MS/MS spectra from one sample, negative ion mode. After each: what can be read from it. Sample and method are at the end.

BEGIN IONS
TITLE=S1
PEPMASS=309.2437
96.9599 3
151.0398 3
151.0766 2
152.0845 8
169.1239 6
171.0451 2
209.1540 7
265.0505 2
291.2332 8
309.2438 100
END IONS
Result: Tentatively the lipid FA 19:2;O (C19H34O3, [M-H]-). (p = 0.53). CE 27.5.
Peak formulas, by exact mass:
  309.2438: C19H33O3- (precursor)
  291.2332: C19H31O2- (H2O lost)
  169.1239: C10H17O2-
  152.0845: C9H12O2-•
  151.0766: C9H11O2-

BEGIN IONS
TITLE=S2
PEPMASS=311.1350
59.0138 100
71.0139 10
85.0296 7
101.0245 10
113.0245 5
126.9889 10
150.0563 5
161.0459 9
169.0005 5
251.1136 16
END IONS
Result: C12H23O9-; most likely C10H20O7 as [M+CH3COO]-. No structure assigned. (p = 0.88). CE 27.5.
Peak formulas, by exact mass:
  251.1136: C10H19O7- (C2H4O2 lost)
  161.0459: C6H9O5-
  126.9889: CH3O7-
  113.0245: C5H5O3-
  101.0245: C4H5O3-
  85.0296: C4H5O2-
  71.0139: C3H3O2-
  59.0138: C2H3O2-

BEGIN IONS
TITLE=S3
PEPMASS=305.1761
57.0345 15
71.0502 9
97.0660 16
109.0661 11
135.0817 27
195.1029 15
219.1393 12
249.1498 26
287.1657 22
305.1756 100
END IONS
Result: Tentatively the lipid FA 18:5;O2 (C18H26O4, [M-H]-). (p = 0.54). CE 27.5.
Peak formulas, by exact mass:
  305.1756: C18H25O4- (precursor)
  287.1657: C18H23O3- (H2O lost)
  249.1498: C15H21O3- (C3H4O lost)
  219.1393: C14H19O2- (C4H6O2 lost)
  195.1029: C11H15O3-
  135.0817: C9H11O-
  109.0661: C7H9O-
  97.0660: C6H9O-
  71.0502: C4H7O-
  57.0345: C3H5O-

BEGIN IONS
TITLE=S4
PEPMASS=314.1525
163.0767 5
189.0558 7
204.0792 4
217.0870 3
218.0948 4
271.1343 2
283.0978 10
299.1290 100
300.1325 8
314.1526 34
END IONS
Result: Ranked ion formulas (unconfirmed): C15H25NO4P- (90% of fragment height). Top candidate: [M-H]- of C15H26NO4P. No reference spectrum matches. CE 27.5.

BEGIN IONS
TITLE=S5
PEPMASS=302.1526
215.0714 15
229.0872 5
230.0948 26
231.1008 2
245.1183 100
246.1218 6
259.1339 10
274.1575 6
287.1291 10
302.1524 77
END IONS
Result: Ranked ion formulas (unconfirmed): C14H25NO4P- (85% of fragment height). Top candidate: [M-H]- of C14H26NO4P. Assuming C14H25NO4P-: fragments: 274.1575 C13H25NO3P-, 230.0948 C10H17NO3P-. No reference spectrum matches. CE 27.5.

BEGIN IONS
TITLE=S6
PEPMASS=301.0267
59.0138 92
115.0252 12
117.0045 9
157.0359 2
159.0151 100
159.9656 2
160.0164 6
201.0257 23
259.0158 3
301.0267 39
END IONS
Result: Low-mass fragments fit 59.0138 C2H3O2-. Ranked ion formulas (unconfirmed): C7H14N2O7PS- (66% of fragment height). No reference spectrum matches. CE 27.5.

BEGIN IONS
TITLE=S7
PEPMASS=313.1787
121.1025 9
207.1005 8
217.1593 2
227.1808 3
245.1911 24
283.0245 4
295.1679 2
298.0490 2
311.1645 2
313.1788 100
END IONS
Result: Mass differences fit H2O to 295.1679. Low-mass fragments fit 121.1025 C9H13-. Formula: undetermined. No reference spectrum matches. CE 27.5.

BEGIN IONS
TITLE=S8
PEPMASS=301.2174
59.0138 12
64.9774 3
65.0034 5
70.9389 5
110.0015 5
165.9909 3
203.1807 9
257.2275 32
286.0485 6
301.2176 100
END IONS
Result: Mass differences fit CO2 to 257.2275. Ranked ion formulas (unconfirmed): C20H29O2- (48% of fragment height). Assuming C20H29O2-: fragments: 257.2275 C19H29-, 203.1807 C15H23-, 65.0034 C4HO-, 59.0138 C2H3O2-. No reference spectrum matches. CE 27.5.

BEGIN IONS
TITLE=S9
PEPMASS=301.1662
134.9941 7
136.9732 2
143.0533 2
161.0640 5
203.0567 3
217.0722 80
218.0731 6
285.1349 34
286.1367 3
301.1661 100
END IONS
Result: Ranked ion formulas (unconfirmed): C15H25O6- (67% of fragment height). Top candidate: [M-H]- of C15H26O6. Assuming C15H25O6-: fragments: 285.1349 C14H21O6-, 217.0722 C9H13O6-, 134.9941 C3H3O6-. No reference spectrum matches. CE 27.5.

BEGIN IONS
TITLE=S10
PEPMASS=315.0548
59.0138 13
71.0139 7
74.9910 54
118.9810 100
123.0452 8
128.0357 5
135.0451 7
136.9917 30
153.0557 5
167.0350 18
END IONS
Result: Low-mass fragments fit 153.0557 C8H9O3-, 123.0452 C7H7O2-, 71.0139 C3H3O2-, 59.0138 C2H3O2-. Ranked ion formulas (unconfirmed): C13H15O7S- (83% of fragment height). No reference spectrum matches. CE 27.5.

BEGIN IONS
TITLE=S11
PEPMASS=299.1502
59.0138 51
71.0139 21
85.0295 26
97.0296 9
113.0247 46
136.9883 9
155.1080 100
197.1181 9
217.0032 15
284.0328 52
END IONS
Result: C15H23O6-; most likely C15H24O6 as [M-H]-. No structure assigned. (p = 0.79). CE 27.5.
Peak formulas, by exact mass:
  197.1181: C11H17O3-
  155.1080: C9H15O2-
  113.0247: C5H5O3-
  97.0296: C5H5O2-
  85.0295: C4H5O2-
  71.0139: C3H3O2-
  59.0138: C2H3O2-

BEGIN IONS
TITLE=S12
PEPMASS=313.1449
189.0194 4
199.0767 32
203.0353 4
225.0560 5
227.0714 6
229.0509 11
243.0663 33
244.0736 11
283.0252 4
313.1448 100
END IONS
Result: Tentatively 8-geranylesculetin, CC(C)=CCCC(C)=CCc1c(O)c(O)cc2ccc(=O)oc12 or a related isomer (C19H22O4, [M-H]-). Class: Prenol lipids. (p = 0.51). CE 27.5.
Chance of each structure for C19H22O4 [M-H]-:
  8-geranylesculetin, CC(C)=CCCC(C)=CCc1c(O)c(O)cc2ccc(=O)oc12 13%
  8-(3,7-dimethylocta-2,6-dienyl)-5,7-dihydroxychromen-2-one, CC(C)=CCCC(C)=CCc1c(O)cc(O)c2ccc(=O)oc12 3%
  not listed 84%
Peak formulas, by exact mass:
  313.1448: C19H21O4- (precursor)
  244.0736: C14H12O4-•
  243.0663: C14H11O4- (C5H10 lost)
  229.0509: C13H9O4- (C6H12 lost)
  227.0714: C14H11O3- (C5H10O lost)
  225.0560: C14H9O3- (C5H12O lost)
  203.0353: C11H7O4-
  199.0767: C13H11O2-

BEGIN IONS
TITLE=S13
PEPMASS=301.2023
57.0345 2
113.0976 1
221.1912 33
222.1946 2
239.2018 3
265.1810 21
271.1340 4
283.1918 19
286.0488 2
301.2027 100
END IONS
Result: Tentatively xi-8-Hydroxyhexadecanedioic acid, O=C(O)CCCCCCCC(O)CCCCCCC(=O)O or a related isomer (C16H30O5, [M-H]-). Class: Fatty Acyls. (p = 0.51). CE 27.5.
Chance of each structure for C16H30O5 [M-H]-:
  xi-8-Hydroxyhexadecanedioic acid, O=C(O)CCCCCCCC(O)CCCCCCC(=O)O 34%
  xi-7-Hydroxyhexadecanedioic acid, O=C(O)CCCCCCCCC(O)CCCCCC(=O)O 8%
  5-hydroxyhexadecanedioic acid, O=C(O)CCCCCCCCCCC(O)CCCC(=O)O 5%
  not listed 53%
Peak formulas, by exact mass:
  301.2027: C16H29O5- (precursor)
  283.1918: C16H27O4- (H2O lost)
  265.1810: C16H25O3- (2 H2O lost)
  239.2018: C15H27O2- (CH2O3 lost)
  221.1912: C15H25O- (CH4O4 lost)
  113.0976: C7H13O-
  57.0345: C3H5O-

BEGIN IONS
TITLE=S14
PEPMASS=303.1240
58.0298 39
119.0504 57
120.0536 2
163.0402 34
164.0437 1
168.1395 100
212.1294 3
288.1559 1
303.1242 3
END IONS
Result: Best ion formula, uncertain: C17H19O5-. Some main peaks are unassigned, so the spectrum may be mixed. CE 27.5.

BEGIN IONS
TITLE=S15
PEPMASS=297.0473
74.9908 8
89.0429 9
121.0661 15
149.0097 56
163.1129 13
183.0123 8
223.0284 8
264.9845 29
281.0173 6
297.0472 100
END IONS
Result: Formula: undetermined. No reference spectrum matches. CE 27.5.

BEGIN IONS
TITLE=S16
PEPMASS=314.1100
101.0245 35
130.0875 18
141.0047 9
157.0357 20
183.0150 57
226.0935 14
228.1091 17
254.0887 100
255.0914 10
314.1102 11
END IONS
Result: Mass differences fit C2H4O2 to 254.0887, C3H2O3 to 228.1091. Low-mass fragments fit 101.0245 C4H5O3-. Formula: undetermined. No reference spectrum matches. CE 27.5.

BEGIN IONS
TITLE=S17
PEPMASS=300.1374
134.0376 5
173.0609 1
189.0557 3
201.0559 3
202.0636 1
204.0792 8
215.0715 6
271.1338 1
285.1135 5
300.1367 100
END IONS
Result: Ranked ion formulas (unconfirmed): C14H23NO4P- (90% of fragment height). Top candidate: [M-H]- of C14H24NO4P. Assuming C14H23NO4P-: fragments: 204.0792 C8H15NO3P-, 202.0636 C8H13NO3P-. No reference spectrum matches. CE 27.5.

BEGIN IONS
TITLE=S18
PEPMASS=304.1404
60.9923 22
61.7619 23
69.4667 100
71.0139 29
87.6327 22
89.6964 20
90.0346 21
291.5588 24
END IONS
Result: Composition C13H22NO7-; not identified further. Some main peaks are unassigned, so the spectrum may be mixed. CE 27.5.

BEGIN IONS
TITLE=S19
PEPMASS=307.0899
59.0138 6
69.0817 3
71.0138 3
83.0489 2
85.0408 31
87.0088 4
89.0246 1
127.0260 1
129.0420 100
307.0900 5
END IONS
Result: Ranked ion formulas (unconfirmed): C9H15N4O8- (90% of fragment height). Top candidate: [M-H]- of C9H16N4O8. Assuming C9H15N4O8-: peaks explained: 85.0408 C3H5N2O-, 59.0138 C2H3O2-. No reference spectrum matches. CE 27.5.

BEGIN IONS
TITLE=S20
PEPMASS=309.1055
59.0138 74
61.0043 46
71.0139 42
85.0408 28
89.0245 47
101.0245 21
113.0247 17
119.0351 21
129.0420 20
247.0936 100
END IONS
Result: Mass differences fit C6H12O6 to 129.0420. Low-mass fragments fit 119.0351 C4H7O4-, 113.0247 C5H5O3-, 101.0245 C4H5O3-, 89.0245 C3H5O3-, 85.0408 C3H5N2O-, 71.0139 C3H3O2-, 59.0138 C2H3O2-. Formula: undetermined. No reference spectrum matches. CE 27.5.

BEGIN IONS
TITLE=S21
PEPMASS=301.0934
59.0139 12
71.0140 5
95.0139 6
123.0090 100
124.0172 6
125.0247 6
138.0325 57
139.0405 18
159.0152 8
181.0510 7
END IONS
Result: Tentatively Tachioside, COc1cc(OC2OC(CO)C(O)C(O)C2O)ccc1O or a related isomer (C13H18O8, [M-H]-). Class: Organooxygen compounds. (p = 0.51). CE 27.5.
Chance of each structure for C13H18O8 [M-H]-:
  Tachioside, COc1cc(OC2OC(CO)C(O)C(O)C2O)ccc1O 18%
  Methoxybenzenediol + O-Hex, COc1cc(O)ccc1OC1OC(CO)C(O)C(O)C1O 5%
  not listed 77%
Peak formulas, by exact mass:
  181.0510: C9H9O4-
  159.0152: C2H7O8-
  139.0405: C7H7O3-
  138.0325: C7H6O3-•
  125.0247: C6H5O3-
  95.0139: C5H3O2-
  71.0140: C3H3O2-
  59.0139: C2H3O2-

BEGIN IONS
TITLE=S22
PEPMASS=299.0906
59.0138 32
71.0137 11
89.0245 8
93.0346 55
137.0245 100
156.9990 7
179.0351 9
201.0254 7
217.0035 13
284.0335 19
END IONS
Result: Ranked ion formulas (unconfirmed): C10H20O8P- (69% of fragment height). Assuming C10H20O8P-: main product ions: 179.0351 C9H7O4-, 137.0245 C7H5O3-, 93.0346 C6H5O-, 89.0245 C3H5O3-, 71.0137 C3H3O2-, 59.0138 C2H3O2-. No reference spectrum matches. CE 27.5.

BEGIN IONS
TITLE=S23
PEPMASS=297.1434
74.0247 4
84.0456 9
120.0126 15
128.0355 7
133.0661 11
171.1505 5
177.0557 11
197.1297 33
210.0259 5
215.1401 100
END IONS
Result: Low-mass fragments fit 128.0355 C5H6NO3-, 84.0456 C4H6NO-. Formula: undetermined. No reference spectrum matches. CE 27.5.

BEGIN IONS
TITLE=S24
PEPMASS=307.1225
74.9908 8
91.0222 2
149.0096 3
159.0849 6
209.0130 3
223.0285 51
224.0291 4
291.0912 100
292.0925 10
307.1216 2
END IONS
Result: Ranked ion formulas (unconfirmed): C13H23O6S- (79% of fragment height). Top candidate: [M-H]- of C13H24O6S. Assuming C13H23O6S-: peaks explained: 291.0912 C12H19O6S-, 223.0285 C7H11O6S-, 159.0849 C8H15OS-, 74.9908 C2H3OS-. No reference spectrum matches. CE 27.5.

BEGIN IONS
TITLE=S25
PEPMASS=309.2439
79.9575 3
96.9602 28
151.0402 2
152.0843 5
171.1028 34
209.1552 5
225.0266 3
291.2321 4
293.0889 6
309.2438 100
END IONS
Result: Tentatively the lipid FA 19:2;O (C19H34O3, [M-H]-). (p = 0.66). CE 27.5.
Peak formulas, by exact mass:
  309.2438: C19H33O3- (precursor)
  209.1552: C13H21O2-
  171.1028: C9H15O3-
  152.0843: C9H12O2-•

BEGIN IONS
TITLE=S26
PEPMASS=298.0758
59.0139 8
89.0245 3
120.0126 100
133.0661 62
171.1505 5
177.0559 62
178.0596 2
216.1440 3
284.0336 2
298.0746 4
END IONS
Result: Best ion formula, uncertain: C13H16NO5S-. Class: Carboxylic acids and derivatives. (p = 0.81). CE 27.5.
Peak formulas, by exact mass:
  298.0746: C13H16NO5S- (precursor)
  177.0559: C10H9O3-
  133.0661: C9H9O-
  120.0126: C3H6NO2S-
  59.0139: C2H3O2-

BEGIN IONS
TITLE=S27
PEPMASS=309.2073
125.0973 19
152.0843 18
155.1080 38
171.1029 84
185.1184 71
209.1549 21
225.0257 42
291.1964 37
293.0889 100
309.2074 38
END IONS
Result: Composition C18H29O4-; not identified further. (p = 1.00). CE 27.5.
Peak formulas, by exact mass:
  309.2074: C18H29O4- (precursor)
  291.1964: C18H27O3- (H2O lost)
  209.1549: C13H21O2-
  185.1184: C10H17O3-
  171.1029: C9H15O3-
  155.1080: C9H15O2-
  152.0843: C9H12O2-•
  125.0973: C8H13O-

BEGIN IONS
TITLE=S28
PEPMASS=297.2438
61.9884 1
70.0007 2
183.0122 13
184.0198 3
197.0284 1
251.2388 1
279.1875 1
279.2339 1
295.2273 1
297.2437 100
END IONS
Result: Composition C18H33O3-; not identified further. CE 27.5.

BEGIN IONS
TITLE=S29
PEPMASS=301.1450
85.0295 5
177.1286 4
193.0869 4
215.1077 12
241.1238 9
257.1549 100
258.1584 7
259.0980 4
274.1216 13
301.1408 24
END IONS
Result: [M-H]- of C18H22O4; best candidate, uncertain: terbucromil, CC(C)(C)c1cc(C(C)(C)C)c2oc(C(=O)O)cc(=O)c2c1. (p = 0.65). CE 27.5.
Chance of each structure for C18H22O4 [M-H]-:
  terbucromil, CC(C)(C)c1cc(C(C)(C)C)c2oc(C(=O)O)cc(=O)c2c1 65%
  CC12CC(c3ccoc3)OC(=O)C1CCC1CCCC(=O)C12 5%
  CC1=CCC2C(C1)c1c(O)cc(CC(=O)O)cc1OC2(C)C 4%
  Cc1c(C)c2c(c3c1OC(C(=O)O)C3)CC(C)(C(C)C)C2=O 3%
  not listed 23%
Peak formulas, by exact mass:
  274.1216: C16H18O4-•
  257.1549: C17H21O2- (CO2 lost)
  241.1238: C16H17O2- (C2H4O2 lost)
  215.1077: C14H15O2- (C4H6O2 lost)
  177.1286: C12H17O-
  85.0295: C4H5O2-

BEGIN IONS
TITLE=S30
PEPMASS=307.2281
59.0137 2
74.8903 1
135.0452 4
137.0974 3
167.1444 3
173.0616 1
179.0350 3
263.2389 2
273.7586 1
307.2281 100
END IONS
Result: Best ion formula, uncertain: C19H31O3-. (p = 0.85). CE 27.5.
Chance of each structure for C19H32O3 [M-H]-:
  CCCCCc1cc(C)c(CCCCCCCCC(=O)O)o1 14%
  not listed 86%
Peak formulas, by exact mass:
  307.2281: C19H31O3- (precursor)
  263.2389: C18H31O- (CO2 lost)
  167.1444: C11H19O-
  137.0974: C9H13O-
  135.0452: C8H7O2-
  59.0137: C2H3O2-

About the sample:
Organism listed for the study: Leonurus japonicus
Mass spectrometer: Q Exactive
Dataset: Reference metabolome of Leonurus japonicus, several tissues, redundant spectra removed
